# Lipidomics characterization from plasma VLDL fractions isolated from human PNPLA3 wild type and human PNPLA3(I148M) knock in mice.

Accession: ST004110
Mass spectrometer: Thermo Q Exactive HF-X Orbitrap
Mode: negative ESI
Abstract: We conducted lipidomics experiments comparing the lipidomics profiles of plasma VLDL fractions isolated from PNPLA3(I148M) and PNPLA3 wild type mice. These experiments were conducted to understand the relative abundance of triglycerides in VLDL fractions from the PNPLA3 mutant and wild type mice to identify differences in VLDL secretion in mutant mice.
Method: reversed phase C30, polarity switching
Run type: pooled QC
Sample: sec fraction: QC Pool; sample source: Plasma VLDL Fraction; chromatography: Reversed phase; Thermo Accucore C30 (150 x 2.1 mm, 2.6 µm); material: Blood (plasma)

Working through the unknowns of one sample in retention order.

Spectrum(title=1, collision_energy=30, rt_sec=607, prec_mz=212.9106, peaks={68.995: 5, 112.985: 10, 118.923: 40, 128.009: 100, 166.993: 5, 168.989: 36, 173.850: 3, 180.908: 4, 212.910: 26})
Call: Reads as inorganic or metal-containing ion. Confidence 0.80. The spectrum may be mixed.

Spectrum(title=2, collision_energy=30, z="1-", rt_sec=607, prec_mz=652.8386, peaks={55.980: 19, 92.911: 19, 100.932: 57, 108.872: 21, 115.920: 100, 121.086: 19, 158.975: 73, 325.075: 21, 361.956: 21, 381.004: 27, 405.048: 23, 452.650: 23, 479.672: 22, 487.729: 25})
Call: Reads as inorganic or metal-containing ion. Confidence 0.65.

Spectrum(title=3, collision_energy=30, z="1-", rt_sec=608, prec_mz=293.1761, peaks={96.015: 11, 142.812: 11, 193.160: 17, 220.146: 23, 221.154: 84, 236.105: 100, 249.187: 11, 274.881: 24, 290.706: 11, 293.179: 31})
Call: Tentatively CC(C)(C)C1=CC(O)(CCC(=O)O)C=C(C(C)(C)C)C1=O or a related isomer (C17H26O4, [M-H]-). Confidence 0.50.
Structure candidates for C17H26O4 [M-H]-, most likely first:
CC(C)(C)C1=CC(O)(CCC(=O)O)C=C(C(C)(C)C)C1=O: 0.33
2-(3,5-ditert-butyl-4-hydroxyphenoxy)propanoic acid, CC(Oc1cc(C(C)(C)C)c(O)c(C(C)(C)C)c1)C(=O)O: 0.10
not listed: 0.57
Peaks:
m/z 193.160 C13H21O-
m/z 220.146 C14H20O2-•
m/z 221.154 C14H21O2- loss of C3H4O2
m/z 236.105 C13H16O4-•

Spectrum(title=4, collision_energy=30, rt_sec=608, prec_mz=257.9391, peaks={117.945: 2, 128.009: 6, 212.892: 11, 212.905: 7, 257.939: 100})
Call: Reads as inorganic or metal-containing ion. Confidence 0.65.

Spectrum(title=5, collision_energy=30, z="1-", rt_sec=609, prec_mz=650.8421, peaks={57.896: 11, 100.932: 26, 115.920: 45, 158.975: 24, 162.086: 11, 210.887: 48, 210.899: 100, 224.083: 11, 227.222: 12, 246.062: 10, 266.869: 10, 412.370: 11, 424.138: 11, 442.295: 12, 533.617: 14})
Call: Reads as inorganic or metal-containing ion. Confidence 0.65.

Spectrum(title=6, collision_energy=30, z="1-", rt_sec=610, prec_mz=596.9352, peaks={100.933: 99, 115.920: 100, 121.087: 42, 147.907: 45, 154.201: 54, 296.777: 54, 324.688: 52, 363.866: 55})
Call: Reads as inorganic or metal-containing ion. Confidence 0.65.

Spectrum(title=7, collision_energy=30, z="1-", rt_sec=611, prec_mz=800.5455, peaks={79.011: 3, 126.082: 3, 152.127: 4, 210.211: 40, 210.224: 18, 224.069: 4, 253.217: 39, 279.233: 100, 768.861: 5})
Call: Tentatively the lipid PC 34:3 (C42H78NO8P, [M+HCOO]-). This scan alone may not settle the call. Confidence 0.69.
Peaks:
m/z 253.217 C16H29O2-
m/z 279.233 C18H31O2-

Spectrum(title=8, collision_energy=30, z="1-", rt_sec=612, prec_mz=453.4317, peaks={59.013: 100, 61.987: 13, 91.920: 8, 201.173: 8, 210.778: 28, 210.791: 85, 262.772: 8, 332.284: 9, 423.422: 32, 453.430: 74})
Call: Tentative composition C29H57O3-.

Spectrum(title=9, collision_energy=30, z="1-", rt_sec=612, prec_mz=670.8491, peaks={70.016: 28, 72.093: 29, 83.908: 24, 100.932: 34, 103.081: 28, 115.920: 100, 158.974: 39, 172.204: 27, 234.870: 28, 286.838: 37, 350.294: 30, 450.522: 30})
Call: Reads as inorganic or metal-containing ion. Confidence 0.65.

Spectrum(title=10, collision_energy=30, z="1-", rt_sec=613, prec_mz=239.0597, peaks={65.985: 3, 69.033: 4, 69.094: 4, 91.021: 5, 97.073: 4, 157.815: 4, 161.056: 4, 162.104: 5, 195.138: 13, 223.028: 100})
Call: Formula candidates: C8H15O6S- 0.25.

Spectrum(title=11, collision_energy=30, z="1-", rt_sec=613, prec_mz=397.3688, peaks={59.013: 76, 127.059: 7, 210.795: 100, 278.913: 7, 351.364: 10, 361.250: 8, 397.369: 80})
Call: Tentative composition C25H49O3-.

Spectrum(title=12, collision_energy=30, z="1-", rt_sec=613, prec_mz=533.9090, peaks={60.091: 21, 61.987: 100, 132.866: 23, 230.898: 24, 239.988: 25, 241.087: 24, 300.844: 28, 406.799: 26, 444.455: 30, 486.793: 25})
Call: Reads as inorganic or metal-containing ion. Confidence 0.65.

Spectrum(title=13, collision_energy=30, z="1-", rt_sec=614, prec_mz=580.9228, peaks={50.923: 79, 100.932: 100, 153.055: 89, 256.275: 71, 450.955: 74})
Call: Reads as inorganic or metal-containing ion. Confidence 0.65.

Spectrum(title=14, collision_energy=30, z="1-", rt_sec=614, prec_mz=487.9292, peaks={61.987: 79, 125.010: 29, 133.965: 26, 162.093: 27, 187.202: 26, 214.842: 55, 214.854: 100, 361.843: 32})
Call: Reads as inorganic or metal-containing ion. Confidence 0.65.

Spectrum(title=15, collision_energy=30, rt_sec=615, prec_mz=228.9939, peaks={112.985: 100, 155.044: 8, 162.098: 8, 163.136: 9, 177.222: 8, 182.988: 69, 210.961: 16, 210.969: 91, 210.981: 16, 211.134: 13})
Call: Tentative composition C4H3F6O4-. Confidence 0.65.
Peaks:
m/z 112.985 C2F3O2-
m/z 182.988 C3HF6O2- loss of CH2O2

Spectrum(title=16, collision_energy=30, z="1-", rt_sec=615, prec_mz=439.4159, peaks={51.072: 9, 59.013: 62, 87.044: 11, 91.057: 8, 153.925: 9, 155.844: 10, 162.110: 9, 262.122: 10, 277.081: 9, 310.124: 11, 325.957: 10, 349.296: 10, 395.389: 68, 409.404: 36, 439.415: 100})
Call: Tentative composition C28H55O3-. This spectrum alone may not be enough to confirm it.

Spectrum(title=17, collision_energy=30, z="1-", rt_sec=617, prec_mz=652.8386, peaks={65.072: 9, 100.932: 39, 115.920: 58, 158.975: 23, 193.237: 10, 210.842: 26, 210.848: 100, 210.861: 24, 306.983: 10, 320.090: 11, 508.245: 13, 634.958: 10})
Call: Reads as inorganic or metal-containing ion. Confidence 0.65.

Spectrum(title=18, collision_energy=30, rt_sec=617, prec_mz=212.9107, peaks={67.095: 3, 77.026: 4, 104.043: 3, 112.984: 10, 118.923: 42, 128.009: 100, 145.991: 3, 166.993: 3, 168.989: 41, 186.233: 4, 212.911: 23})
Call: Reads as inorganic or metal-containing ion. Confidence 0.80. The spectrum may be mixed.

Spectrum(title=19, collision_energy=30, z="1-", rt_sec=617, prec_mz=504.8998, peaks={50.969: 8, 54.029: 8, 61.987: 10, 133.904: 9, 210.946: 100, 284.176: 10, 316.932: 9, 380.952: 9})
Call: Reads as inorganic or metal-containing ion. Confidence 0.65.

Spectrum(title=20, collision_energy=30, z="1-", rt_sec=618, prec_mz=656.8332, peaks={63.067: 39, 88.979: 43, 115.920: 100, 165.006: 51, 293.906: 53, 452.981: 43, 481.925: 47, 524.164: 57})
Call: Reads as inorganic or metal-containing ion. Confidence 0.65.

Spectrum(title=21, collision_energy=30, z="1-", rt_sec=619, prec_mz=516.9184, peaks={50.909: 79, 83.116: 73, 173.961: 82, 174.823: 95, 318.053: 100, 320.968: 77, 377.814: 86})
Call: Reads as inorganic or metal-containing ion. Confidence 0.65.

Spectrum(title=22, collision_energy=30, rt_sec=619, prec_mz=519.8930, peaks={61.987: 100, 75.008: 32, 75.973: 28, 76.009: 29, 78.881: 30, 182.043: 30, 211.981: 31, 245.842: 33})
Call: Reads as inorganic or metal-containing ion. Confidence 0.65.
